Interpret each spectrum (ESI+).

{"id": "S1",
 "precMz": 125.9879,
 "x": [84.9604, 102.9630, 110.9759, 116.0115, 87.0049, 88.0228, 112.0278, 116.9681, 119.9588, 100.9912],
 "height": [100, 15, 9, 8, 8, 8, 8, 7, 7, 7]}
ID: Likely inorganic or metal-containing ion. Retention time: 491 s.

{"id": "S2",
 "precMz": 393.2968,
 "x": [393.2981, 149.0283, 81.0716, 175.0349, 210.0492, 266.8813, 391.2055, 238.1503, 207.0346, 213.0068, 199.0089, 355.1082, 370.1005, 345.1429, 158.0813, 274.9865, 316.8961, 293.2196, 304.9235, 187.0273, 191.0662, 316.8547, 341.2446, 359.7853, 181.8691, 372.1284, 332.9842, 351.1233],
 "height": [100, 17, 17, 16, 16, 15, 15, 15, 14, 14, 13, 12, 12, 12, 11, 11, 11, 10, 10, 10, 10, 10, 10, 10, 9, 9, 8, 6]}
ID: Best ion formula, uncertain: C22H42NaO4+. This ion alone may not settle the call. Some main peaks are unassigned, so the spectrum may be mixed. Retention time: 492 s.

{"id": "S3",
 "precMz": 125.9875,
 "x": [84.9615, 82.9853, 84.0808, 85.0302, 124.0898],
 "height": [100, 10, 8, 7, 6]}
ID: Best ion formula, uncertain: C3H6Cl2N+. Retention time: 495 s.
Fragment ions: m/z 84.9615 CH3Cl2+

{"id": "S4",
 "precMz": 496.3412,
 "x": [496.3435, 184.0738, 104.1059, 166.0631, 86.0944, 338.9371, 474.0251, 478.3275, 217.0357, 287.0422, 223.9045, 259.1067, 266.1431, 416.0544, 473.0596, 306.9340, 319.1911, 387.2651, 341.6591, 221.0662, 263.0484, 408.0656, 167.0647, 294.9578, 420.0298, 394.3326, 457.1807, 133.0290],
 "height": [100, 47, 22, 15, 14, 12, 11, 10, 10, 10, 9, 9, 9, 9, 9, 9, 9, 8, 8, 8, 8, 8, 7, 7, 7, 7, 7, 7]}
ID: Best ion formula, uncertain: C24H51NO7P+. Retention time: 501 s.

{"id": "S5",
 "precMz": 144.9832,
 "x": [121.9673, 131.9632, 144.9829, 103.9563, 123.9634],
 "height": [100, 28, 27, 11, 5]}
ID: Likely inorganic or metal-containing ion. Retention time: 502 s.

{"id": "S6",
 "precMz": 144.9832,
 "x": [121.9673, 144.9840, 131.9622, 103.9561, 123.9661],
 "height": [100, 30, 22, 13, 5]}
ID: Reads as chromium adduct ion (CrC2H7NO3+). A better scan would help confirm this. Retention time: 503 s.

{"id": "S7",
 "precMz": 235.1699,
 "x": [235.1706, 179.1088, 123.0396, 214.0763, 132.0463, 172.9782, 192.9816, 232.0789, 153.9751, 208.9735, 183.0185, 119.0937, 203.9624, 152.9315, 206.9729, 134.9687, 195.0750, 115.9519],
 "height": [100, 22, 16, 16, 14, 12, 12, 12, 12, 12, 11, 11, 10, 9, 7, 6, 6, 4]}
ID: Best ion formula, uncertain: C15H23O2+. A better scan would help confirm this. Some main peaks are unassigned, so the spectrum may be mixed. Retention time: 503 s.

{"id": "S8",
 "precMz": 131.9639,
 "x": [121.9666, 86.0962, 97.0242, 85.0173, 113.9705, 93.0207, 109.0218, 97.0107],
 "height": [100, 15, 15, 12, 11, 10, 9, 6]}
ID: Likely inorganic or metal-containing ion. A better scan would help confirm this. Retention time: 503 s.

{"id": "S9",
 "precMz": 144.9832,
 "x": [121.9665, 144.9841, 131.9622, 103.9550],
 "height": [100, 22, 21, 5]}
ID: Likely inorganic or metal-containing ion. Retention time: 504 s.

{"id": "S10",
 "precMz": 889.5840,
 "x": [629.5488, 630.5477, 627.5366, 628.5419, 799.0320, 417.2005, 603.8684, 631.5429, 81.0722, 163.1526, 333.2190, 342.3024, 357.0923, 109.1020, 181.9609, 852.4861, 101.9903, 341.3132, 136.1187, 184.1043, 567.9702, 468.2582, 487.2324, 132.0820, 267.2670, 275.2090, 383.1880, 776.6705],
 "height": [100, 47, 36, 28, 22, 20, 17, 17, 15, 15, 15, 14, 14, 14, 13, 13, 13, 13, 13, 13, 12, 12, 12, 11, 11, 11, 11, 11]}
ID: No confident match or formula. Retention time: 507 s.

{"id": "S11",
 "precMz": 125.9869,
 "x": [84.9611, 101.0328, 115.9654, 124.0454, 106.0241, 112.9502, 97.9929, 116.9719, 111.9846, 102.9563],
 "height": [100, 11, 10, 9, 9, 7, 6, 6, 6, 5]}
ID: Likely inorganic or metal-containing ion. Retention time: 508 s.

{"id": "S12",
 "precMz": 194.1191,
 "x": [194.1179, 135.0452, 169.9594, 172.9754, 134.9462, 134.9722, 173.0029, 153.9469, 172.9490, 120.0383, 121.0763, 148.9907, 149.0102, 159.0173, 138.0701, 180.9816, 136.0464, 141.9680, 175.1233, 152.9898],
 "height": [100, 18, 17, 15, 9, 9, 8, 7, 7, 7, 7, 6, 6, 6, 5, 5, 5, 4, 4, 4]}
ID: Neutral losses: C3H9N to 135.0452. Retention time: 510 s.

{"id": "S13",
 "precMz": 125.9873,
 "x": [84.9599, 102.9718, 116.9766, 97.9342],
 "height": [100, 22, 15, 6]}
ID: Likely inorganic or metal-containing ion. Retention time: 511 s.

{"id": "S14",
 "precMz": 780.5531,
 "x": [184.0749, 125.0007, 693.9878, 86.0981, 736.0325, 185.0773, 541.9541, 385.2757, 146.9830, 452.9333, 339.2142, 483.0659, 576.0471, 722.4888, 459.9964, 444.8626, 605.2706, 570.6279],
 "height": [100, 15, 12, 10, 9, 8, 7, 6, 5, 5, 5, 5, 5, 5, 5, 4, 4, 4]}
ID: Likely the lipid PC 36:5 (C44H78NO8P, [M+H]+). Retention time: 511 s.
Fragment ions: m/z 125.0007 C2H6O4P+ | m/z 184.0749 C5H15NO4P+ | m/z 339.2142 C26H27+

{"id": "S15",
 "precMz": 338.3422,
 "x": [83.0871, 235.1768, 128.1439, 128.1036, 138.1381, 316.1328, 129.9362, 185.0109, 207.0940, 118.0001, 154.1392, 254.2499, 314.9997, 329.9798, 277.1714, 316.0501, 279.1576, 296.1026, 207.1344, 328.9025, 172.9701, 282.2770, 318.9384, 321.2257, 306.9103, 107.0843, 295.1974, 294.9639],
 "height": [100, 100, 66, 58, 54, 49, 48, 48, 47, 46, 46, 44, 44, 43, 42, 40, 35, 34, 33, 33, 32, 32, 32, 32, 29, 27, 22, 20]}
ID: Composition C22H44NO+; not identified further. A better scan would help confirm this. Retention time: 512 s.

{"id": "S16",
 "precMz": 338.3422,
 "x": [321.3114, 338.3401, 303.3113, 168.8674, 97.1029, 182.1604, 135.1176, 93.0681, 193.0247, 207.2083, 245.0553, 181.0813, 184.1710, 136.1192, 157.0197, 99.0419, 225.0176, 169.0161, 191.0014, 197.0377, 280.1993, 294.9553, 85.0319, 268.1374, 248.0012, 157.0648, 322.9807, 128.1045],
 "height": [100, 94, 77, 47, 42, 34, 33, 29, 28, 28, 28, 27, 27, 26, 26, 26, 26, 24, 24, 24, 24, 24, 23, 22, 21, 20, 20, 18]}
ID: Composition C22H44NO+; not identified further. A better scan would help confirm this. Some main peaks are unassigned, so the spectrum may be mixed. Retention time: 514 s.

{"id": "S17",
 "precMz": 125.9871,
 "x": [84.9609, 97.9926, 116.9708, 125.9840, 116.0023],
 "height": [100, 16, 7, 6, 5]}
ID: Likely inorganic or metal-containing ion. Retention time: 514 s.

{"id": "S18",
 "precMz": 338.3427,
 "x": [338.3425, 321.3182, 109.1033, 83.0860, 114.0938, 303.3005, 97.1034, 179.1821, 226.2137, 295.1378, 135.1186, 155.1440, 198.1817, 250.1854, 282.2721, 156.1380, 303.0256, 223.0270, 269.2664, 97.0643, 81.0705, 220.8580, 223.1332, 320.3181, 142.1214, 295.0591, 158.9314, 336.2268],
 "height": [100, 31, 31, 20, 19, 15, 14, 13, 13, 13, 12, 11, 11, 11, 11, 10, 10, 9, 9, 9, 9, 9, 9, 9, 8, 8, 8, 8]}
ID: Best ion formula, uncertain: C22H44NO+. Retention time: 515 s.

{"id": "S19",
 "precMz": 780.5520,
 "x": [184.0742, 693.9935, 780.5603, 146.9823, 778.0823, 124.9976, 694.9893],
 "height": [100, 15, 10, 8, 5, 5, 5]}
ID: C44H79NO8P+; most likely C44H78NO8P as [M+H]+. No structure assigned. Retention time: 518 s.
Fragment ions: m/z 184.0742 C5H15NO4P+ | m/z 780.5603 precursor

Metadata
Instrument: maXis 4G
Run type: blank
Dataset: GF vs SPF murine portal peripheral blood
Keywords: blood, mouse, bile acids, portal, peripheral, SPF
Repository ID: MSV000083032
